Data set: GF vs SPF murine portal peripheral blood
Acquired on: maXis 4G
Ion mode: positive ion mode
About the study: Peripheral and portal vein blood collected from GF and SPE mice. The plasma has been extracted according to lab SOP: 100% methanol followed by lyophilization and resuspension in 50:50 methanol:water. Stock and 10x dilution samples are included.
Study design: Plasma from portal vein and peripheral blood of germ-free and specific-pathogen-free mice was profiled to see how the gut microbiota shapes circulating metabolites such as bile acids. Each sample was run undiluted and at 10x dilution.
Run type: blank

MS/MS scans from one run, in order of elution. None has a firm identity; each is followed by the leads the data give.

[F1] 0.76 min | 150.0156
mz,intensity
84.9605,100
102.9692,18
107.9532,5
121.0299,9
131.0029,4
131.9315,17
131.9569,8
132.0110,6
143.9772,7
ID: Likely inorganic or metal-containing ion.

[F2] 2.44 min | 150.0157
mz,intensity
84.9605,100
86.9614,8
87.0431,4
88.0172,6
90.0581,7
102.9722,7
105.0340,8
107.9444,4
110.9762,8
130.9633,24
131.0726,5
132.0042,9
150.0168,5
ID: Likely inorganic or metal-containing ion.

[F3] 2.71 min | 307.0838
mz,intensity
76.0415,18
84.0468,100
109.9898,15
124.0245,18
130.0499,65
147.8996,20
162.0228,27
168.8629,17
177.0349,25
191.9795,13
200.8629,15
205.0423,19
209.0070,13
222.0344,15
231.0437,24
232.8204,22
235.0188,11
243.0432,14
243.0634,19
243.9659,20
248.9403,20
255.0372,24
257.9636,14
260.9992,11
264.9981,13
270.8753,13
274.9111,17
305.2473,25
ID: Formula: undetermined. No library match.
